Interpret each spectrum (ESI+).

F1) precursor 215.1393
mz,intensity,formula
215.1393,100,C10H19N2O3+ precursor
129.1026,29,C6H13N2O+ (C4H6O2 lost)
84.0809,28,C5H10N+ (C5H9NO3 lost)
116.0709,26,C5H10NO2+ (C5H9NO lost)
72.0811,18,C4H10N+ (C6H9NO3 lost)
169.1338,15,C9H17N2O+ (CH2O2 lost)
130.0867,14,C6H12NO2+ (C4H7NO lost)
147.1131,10,C6H15N2O2+ (C4H4O lost)
74.0604,9,C3H8NO+ (C7H11NO2 lost)
70.0655,7,C4H8N+ (C6H11NO3 lost)
179.0819,4,
197.0926,4,
137.0714,4,C7H9N2O+ (C3H10O2 lost)
86.0966,3,C5H12N+ (C5H7NO3 lost)
What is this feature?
Composition C10H19N2O3+; not identified further. This scan alone may not settle the call. tR 20 s.

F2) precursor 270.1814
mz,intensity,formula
253.1550,100,C13H21N2O3+ (NH3 lost)
270.1815,50,C13H24N3O3+ precursor
254.1586,16,
84.0810,10,C5H10N+ (C8H14N2O3 lost)
70.0655,9,C4H8N+
235.1441,7,C13H19N2O2+ (H2O + NH3 lost)
163.1233,6,C10H15N2+ (C3H9NO3 lost)
253.1188,6,
110.0715,6,C5H8N3+ (C8H16O3 lost)
86.0966,4,C5H12N+ (C8H12N2O3 lost)
Identity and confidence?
Tentatively NCCCCNC(Cc1ccc(O)cc1)C(=O)O or a related isomer (C13H20N2O3, [M+NH4]+). tR 24 s.
Structure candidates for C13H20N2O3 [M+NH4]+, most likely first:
  NCCCCNC(Cc1ccc(O)cc1)C(=O)O 0.35
  N-(4-aminobutyl)-3-(3,4-dihydroxyphenyl)propanimidic acid, NCCCCNC(=O)CCc1ccc(O)c(O)c1 0.04
  something else 0.61

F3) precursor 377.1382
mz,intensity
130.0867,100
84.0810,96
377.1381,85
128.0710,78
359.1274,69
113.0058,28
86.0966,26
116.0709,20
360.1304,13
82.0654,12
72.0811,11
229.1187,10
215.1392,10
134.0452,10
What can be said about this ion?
Candidate ion formulas, none certain: C15H25N2O7S+ 0.79. If right, neutral C15H24N2O7S, [M+H]+. Under C15H25N2O7S+: fragments: 359.1274 C15H23N2O6S+, 229.1187 C10H17N2O4+, 215.1392 C10H19N2O3+, 134.0452 C4H8NO4+, 130.0867 C6H12NO2+, 128.0710 C6H10NO2+, 116.0709 C5H10NO2+, 113.0058 C5H5OS+, 86.0966 C5H12N+, 84.0810 C5H10N+, 82.0654 C5H8N+, 72.0811 C4H10N+. Mass differences fit H2O to 359.1274. tR 27 s.

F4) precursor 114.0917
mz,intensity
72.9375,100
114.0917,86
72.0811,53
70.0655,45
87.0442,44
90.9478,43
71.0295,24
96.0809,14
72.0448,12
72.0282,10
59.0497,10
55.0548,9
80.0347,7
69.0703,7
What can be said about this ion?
Composition C6H12NO+; not identified further. Possibly formed in the source. tR 29 s.

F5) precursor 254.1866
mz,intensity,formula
237.1599,100,C13H21N2O2+ (NH3 lost)
254.1865,42,C13H24N3O2+ precursor
195.1134,37,C10H15N2O2+ (C3H9N lost)
238.1187,31,
124.0873,23,C6H10N3+ (C7H14O2 lost)
170.0927,19,C7H12N3O2+ (C6H12 lost)
70.0655,17,C4H8N+ (C9H16N2O2 lost)
238.1636,15,
84.0810,12,C5H10N+ (C8H14N2O2 lost)
109.0763,10,C6H9N2+ (C7H15NO2 lost)
175.0428,8,
237.1232,7,
142.0478,6,
87.0442,5,C4H7O2+ (C9H17N3 lost)
Which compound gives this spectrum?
Ion C13H24N3O2+, likely [M+NH4]+ of C13H20N2O2; structure open. tR 34 s.

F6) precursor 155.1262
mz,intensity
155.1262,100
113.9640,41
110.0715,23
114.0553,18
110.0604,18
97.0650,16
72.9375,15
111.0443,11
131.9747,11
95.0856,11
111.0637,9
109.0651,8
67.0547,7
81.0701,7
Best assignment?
Tentative composition C9H16NO+. What was isolated is the M+1 isotope of that ion. tR 47 s.

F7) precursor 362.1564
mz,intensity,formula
86.0966,100,C5H12N+
84.0810,66,C5H10N+
309.1813,59,
185.0562,56,C7H9N2O4+ (C7H15NO4 lost)
132.1024,42,C6H14NO2+
88.0395,32,C3H6NO2+
203.0672,28,C7H11N2O5+ (C7H13NO3 lost)
200.1289,22,C10H18NO3+ (C4H6N2O5 lost)
231.0618,21,C8H11N2O6+ (C6H13NO2 lost)
72.0811,20,C4H10N+
164.1073,19,C10H14NO+ (C4H10N2O7 lost)
70.0655,18,C4H8N+
130.0868,16,C6H12NO2+
187.1446,16,C9H19N2O2+ (C5H5NO6 lost)
Which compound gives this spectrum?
Ion C14H24N3O8+, likely [M+H]+ of C14H23N3O8; structure open. tR 50 s.
Structure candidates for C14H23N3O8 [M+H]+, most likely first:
  Asp-Asp-Leu, CC(C)CC(NC(=O)C(CC(=O)O)NC(=O)C(N)CC(=O)O)C(=O)O 0.06
  Asp-Asp-Ile, CCC(C)C(NC(=O)C(CC(=O)O)NC(=O)C(N)CC(=O)O)C(=O)O 0.05
  something else 0.89

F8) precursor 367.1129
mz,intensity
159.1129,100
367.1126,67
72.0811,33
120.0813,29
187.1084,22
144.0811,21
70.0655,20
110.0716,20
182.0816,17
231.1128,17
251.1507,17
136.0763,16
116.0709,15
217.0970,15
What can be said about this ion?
Small ions: 159.1129 C7H15N2O2+, 144.0811 C10H10N+, 136.0763 C8H10NO+, 120.0813 C8H10N+, 116.0709 C5H10NO2+, 110.0716 C5H8N3+, 72.0811 C4H10N+, 70.0655 C4H8N+. tR 67 s.

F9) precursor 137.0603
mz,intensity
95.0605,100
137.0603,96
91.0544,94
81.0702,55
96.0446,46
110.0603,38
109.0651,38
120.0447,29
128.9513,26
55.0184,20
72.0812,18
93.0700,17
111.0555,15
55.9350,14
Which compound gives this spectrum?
Ion C8H9O2+, likely [M+H]+ of C8H8O2; structure open. tR 68 s.

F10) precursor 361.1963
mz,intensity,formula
203.1033,100,C8H15N2O4+ (C8H14O3 lost)
200.1288,97,C10H18NO3+ (C6H11NO4 lost)
307.1652,89,C16H23N2O4+ (3 H2O lost)
86.0966,81,C5H12N+
132.1022,64,C6H14NO2+
309.1812,62,
231.0979,61,C9H15N2O5+ (C7H14O2 lost)
325.1760,55,C16H25N2O5+ (2 H2O lost)
140.0710,47,C7H10NO2+
74.0604,45,C3H8NO+
164.1072,44,C10H14NO+ (C6H15NO6 lost)
185.0927,37,C8H13N2O3+ (C8H16O4 lost)
102.0552,30,C4H8NO2+
84.0446,27,C4H6NO+
What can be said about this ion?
Ion C16H29N2O7+, likely [M+H]+ of C16H28N2O7; structure open. tR 68 s.

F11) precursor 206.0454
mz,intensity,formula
206.0453,100,C10H8NO4+ precursor
178.0502,83,C9H8NO3+ (CO lost)
188.0711,54,
146.0604,37,
162.0551,19,C9H8NO2+ (CO2 lost)
189.0744,9,
179.0535,8,
129.0550,8,
159.0920,5,
147.0639,5,
132.0814,4,
144.0813,4,
118.0654,4,C8H8N+ (C2O4 lost)
161.0963,3,
Annotation?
[M+H]+ of C10H7NO4, probably xanthurenic acid, O=C(O)c1cc(O)c2cccc(O)c2n1. tR 73 s.
Structure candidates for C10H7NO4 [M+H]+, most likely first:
  xanthurenic acid, O=C(O)c1cc(O)c2cccc(O)c2n1 0.73
  something else 0.27

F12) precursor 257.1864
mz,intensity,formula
257.1862,100,C13H25N2O3+ precursor
211.1812,14,C12H23N2O+ (CH2O2 lost)
171.9889,7,
86.0966,6,C5H12N+ (C8H13NO3 lost)
213.9994,6,
72.0812,4,C4H10N+ (C9H15NO3 lost)
84.0809,3,C5H10N+ (C8H15NO3 lost)
70.0655,3,C4H8N+ (C9H17NO3 lost)
128.1076,3,C7H14NO+ (C6H11NO2 lost)
84.0444,3,C4H6NO+ (C9H19NO2 lost)
200.1295,2,C10H18NO3+ (C3H7N lost)
89.0599,2,
65.9570,2,
138.9440,2,
Best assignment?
Ion C13H25N2O3+, likely [M+H]+ of C13H24N2O3; structure open. tR 81 s.

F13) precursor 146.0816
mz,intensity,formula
100.1122,100,
72.0811,99,C4H10N+ (C2H2O3 lost)
84.0810,77,C5H10N+ (CH2O3 lost)
128.1075,44,
84.0446,43,C4H6NO+ (C2H6O2 lost)
86.0966,38,
122.0195,32,
87.0442,31,C4H7O2+ (C2H5NO lost)
130.0867,31,
130.0504,26,C5H8NO3+ (CH4 lost)
100.0759,25,C5H10NO+ (CH2O2 lost)
146.0817,24,C6H12NO3+ precursor
60.0813,21,C3H10N+ (C3H2O3 lost)
123.9646,20,
Which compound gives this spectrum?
Ion C6H12NO3+, likely [M+H]+ of C6H11NO3; structure open. tR 88 s.

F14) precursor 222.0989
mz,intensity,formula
165.0649,100,C6H7N5O+•
222.0990,60,C9H12N5O2+ precursor
155.9751,17,
120.0810,13,
166.0730,12,C6H8N5O+ (C3H4O lost)
177.9571,11,
108.0446,10,C6H6NO+ (C3H6N4O lost)
200.9736,10,
159.9692,7,
113.9639,7,
166.0866,6,
177.1029,5,
86.0965,5,
141.9591,5,
Best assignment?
Tentatively Isosepiapterin, CCC(=O)C1=Nc2c([nH]c(N)nc2=O)NC1 or a related isomer (C9H11N5O2, [M+H]+). tR 90 s.
Structure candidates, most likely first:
  Isosepiapterin, CCC(=O)C1=Nc2c([nH]c(N)nc2=O)NC1 as [M+H]+ 0.37
  Dihydrobiopterin, CC(O)C(O)C1=Nc2c([nH]c(N)nc2=O)NC1 as [M+H-H2O]+ 0.05
  something else 0.58

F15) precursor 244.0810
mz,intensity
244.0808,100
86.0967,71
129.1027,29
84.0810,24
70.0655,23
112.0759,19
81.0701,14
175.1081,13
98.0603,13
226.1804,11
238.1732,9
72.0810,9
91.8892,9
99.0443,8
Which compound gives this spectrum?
Composition C9H11N5NaO2+; not identified further. This ion alone may not settle the call. tR 90 s.

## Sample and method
Organism or sample type: Homo sapiens
Mass spectrometer: Q Exactive
Preparation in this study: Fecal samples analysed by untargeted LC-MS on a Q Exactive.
Clinical group: inflammatory bowel disease
Material: feces
Project: IBD Stool Samples Metabolomics
Accession: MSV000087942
